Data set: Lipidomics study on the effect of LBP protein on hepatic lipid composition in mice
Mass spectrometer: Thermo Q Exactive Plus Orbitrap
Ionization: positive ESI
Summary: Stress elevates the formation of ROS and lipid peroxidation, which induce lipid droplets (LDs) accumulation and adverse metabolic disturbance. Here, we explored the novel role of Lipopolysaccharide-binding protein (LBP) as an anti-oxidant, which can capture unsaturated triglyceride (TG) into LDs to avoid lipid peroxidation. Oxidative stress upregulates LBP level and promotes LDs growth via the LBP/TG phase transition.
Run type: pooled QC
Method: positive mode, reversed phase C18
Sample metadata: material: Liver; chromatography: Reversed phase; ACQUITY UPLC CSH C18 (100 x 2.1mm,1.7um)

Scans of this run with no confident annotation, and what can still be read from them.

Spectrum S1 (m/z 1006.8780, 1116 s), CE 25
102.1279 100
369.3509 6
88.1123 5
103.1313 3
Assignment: Tentative composition C65H116NO6+.
Peak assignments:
- 369.3509 C27H45+

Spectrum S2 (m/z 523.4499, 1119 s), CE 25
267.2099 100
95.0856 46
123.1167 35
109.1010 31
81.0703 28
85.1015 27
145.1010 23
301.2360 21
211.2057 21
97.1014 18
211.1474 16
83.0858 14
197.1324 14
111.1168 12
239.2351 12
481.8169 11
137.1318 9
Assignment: Composition C36H59O2+; not identified further. This scan alone may not settle the call.
Peak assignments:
- 81.0703 C6H9+
- 83.0858 C6H11+
- 85.1015 C6H13+
- 95.0856 C7H11+
- 97.1014 C7H13+
- 109.1010 C8H13+
- 111.1168 C8H15+
- 123.1167 C9H15+
- 137.1318 C10H17+
- 145.1010 C11H13+
- 197.1324 C15H17+
- 211.2057 C14H27O+

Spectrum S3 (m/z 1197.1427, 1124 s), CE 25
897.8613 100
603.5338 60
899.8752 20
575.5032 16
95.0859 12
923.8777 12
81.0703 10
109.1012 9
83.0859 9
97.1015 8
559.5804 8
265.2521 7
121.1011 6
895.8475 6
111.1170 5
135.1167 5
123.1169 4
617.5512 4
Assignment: Fragments with one fitting formula: 121.1011 C9H13+, 109.1012 C8H13+, 97.1015 C7H13+, 95.0859 C7H11+, 83.0859 C6H11+, 81.0703 C6H9+. No formula scored well. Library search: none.

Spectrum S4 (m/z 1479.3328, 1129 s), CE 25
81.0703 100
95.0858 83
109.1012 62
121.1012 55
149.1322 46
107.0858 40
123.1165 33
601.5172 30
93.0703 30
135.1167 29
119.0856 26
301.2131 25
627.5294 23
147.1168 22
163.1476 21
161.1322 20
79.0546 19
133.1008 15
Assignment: Fragments with one fitting formula: 161.1322 C12H17+, 149.1322 C11H17+, 147.1168 C11H15+, 135.1167 C10H15+, 133.1008 C10H13+, 123.1165 C9H15+, 121.1012 C9H13+, 119.0856 C9H11+, 109.1012 C8H13+, 107.0858 C8H11+, 95.0858 C7H11+, 93.0703 C7H9+, 81.0703 C6H9+, 79.0546 C6H7+. No formula scored well. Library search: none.

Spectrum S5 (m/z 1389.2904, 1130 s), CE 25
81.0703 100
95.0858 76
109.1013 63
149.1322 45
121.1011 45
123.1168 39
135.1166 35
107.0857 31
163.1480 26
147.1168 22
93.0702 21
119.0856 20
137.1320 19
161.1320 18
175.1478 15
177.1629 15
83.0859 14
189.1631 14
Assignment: Fragments with one fitting formula: 163.1480 C12H19+, 161.1320 C12H17+, 149.1322 C11H17+, 147.1168 C11H15+, 137.1320 C10H17+, 135.1166 C10H15+, 123.1168 C9H15+, 121.1011 C9H13+, 119.0856 C9H11+, 109.1013 C8H13+, 107.0857 C8H11+, 95.0858 C7H11+, 93.0702 C7H9+, 83.0859 C6H11+, 81.0703 C6H9+. No formula scored well. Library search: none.

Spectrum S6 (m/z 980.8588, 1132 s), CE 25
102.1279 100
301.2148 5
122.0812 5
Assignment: Tentative composition C63H114NO6+.

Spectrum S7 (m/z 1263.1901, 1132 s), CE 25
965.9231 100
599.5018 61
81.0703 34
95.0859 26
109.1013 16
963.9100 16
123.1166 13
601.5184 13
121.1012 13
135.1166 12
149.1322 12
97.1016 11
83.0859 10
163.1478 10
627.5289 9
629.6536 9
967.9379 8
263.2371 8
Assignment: Fragments with one fitting formula: 163.1478 C12H19+, 149.1322 C11H17+, 135.1166 C10H15+, 123.1166 C9H15+, 121.1012 C9H13+, 109.1013 C8H13+, 97.1016 C7H13+, 95.0859 C7H11+, 83.0859 C6H11+, 81.0703 C6H9+. No formula scored well. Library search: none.

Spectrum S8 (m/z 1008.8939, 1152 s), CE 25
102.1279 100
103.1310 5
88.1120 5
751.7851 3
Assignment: Tentative composition C63H119NNaO6+. Another ion of the same compound would help confirm this.
Peak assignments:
- 88.1120 C5H14N+
- 102.1279 C6H16N+

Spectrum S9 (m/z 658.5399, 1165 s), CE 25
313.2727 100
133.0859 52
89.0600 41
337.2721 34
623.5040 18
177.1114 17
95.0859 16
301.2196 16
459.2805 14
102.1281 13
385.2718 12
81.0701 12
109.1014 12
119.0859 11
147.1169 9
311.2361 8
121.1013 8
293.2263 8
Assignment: Composition C41H72NO5+; not identified further.

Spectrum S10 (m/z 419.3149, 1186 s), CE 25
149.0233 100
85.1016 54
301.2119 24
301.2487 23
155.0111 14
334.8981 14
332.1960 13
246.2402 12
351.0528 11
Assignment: Tentatively Diisononyl phthalate, CC(C)CCCCCCOC(=O)c1ccccc1C(=O)OCCCCCCC(C)C or a related isomer (C26H42O4, [M+H]+). Likely class: Benzene and substituted derivatives.
Peak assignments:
- 85.1016 C6H13+
- 149.0233 C8H5O3+
Possible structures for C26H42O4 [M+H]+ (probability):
- Diisononyl phthalate, CC(C)CCCCCCOC(=O)c1ccccc1C(=O)OCCCCCCC(C)C: 0.46
- Octyl decyl phthalate, CCCCCCCCCCOC(=O)c1ccccc1C(=O)OCCCCCCCC: 0.07
- Dinonyl phthalate, CCCCCCCCCOC(=O)c1ccccc1C(=O)OCCCCCCCCC: 0.06
- bis(4,5-dimethylheptyl) benzene-1,2-dicarboxylate, CCC(C)C(C)CCCOC(=O)c1ccccc1C(=O)OCCCC(C)C(C)CC: 0.05
- bis(4,5,5-trimethylhexyl) benzene-1,2-dicarboxylate, CC(CCCOC(=O)c1ccccc1C(=O)OCCCC(C)C(C)(C)C)C(C)(C)C: 0.03
- none of these: 0.33

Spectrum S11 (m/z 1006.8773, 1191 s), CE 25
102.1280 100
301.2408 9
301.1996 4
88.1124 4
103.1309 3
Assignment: Tentative composition C65H116NO6+.

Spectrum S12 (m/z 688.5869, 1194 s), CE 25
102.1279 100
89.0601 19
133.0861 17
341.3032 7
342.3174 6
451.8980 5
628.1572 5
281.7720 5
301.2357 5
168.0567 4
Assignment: Fragments with one fitting formula: 133.0861 C6H13O3+, 102.1279 C6H16N+, 89.0601 C4H9O2+. No formula scored well. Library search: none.

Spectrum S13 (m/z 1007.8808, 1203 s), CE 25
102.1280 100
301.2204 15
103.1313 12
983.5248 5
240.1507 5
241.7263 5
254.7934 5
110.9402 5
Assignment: Tentative composition C65H116NO6+. The selected precursor is its M+1 isotope peak.

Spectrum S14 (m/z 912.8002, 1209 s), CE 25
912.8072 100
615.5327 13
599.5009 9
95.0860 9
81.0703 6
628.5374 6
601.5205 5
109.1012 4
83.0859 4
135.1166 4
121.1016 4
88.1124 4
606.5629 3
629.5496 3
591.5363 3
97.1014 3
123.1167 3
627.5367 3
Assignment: Fragments with one fitting formula: 135.1166 C10H15+, 123.1167 C9H15+, 121.1016 C9H13+, 109.1012 C8H13+, 97.1014 C7H13+, 95.0860 C7H11+, 88.1124 C5H14N+, 83.0859 C6H11+, 81.0703 C6H9+. No formula scored well. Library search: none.

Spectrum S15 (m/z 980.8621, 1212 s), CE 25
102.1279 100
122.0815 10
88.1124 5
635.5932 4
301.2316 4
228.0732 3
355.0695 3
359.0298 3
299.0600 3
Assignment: Tentative composition C63H114NO6+.

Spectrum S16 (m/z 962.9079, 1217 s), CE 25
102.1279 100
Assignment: Tentative composition C61H120NO6+.

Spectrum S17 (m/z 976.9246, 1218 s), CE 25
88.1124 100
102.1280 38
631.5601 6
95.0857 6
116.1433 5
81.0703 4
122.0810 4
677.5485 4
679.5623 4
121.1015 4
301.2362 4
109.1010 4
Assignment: Tentative composition C62H122NO6+. This spectrum alone may not be enough to confirm it.
Peak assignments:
- 81.0703 C6H9+
- 95.0857 C7H11+

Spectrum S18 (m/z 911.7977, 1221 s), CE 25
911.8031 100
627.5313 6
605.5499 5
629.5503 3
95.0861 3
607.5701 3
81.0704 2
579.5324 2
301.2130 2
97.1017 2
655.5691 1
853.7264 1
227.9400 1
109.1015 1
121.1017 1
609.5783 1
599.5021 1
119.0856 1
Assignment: Tentative composition C57H108NaO6+.
Peak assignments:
- 81.0704 C6H9+
- 95.0861 C7H11+
- 97.1017 C7H13+
- 109.1015 C8H13+
- 119.0856 C9H11+
- 121.1017 C9H13+
- 301.2130 C18H30NaO2+
- 579.5324 C35H72NaO4+
- 599.5021 C37H68NaO4+
- 627.5313 C39H72NaO4+
- 853.7264 C53H98NaO6+
- 911.8031 precursor

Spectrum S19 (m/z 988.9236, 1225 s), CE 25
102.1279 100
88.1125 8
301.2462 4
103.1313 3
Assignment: Tentative composition C63H122NO6+.

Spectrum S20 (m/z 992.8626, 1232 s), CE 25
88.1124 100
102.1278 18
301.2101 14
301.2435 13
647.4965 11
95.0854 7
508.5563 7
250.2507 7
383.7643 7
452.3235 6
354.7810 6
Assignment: Tentative composition C64H114NO6+. Likely class: Glycerolipids.
Peak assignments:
- 95.0854 C7H11+

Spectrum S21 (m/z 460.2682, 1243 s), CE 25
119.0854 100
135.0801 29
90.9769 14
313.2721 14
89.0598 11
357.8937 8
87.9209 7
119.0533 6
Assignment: Fragments with one fitting formula: 119.0854 C9H11+, 89.0598 C4H9O2+. No formula scored well. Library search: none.

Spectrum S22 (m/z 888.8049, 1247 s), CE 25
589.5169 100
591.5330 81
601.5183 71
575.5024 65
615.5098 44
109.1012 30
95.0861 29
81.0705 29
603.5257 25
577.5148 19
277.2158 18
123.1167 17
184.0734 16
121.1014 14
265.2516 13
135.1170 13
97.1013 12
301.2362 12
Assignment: Fragments with one fitting formula: 135.1170 C10H15+, 123.1167 C9H15+, 121.1014 C9H13+, 109.1012 C8H13+, 97.1013 C7H13+, 95.0861 C7H11+, 81.0705 C6H9+. No formula scored well. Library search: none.

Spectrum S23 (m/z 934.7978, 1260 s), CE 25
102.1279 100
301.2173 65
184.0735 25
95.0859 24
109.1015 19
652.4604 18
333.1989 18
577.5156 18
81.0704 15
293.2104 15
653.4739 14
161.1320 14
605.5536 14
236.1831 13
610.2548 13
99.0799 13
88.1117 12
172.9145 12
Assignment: Fragments with one fitting formula: 161.1320 C12H17+, 109.1015 C8H13+, 102.1279 C6H16N+, 95.0859 C7H11+, 88.1117 C5H14N+, 81.0704 C6H9+. No formula scored well. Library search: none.

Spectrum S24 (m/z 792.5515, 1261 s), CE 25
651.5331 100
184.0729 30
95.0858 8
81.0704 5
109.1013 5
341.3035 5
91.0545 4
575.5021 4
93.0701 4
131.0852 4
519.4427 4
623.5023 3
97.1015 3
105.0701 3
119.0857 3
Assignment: Composition C45H79NO8P+; not identified further.

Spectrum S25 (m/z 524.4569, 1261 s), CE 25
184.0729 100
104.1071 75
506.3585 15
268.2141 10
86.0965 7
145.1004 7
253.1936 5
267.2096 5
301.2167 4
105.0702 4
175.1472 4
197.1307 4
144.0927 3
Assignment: Fragments with one fitting formula: 104.1071 C5H14NO+, 86.0965 C5H12N+. No formula scored well. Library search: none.
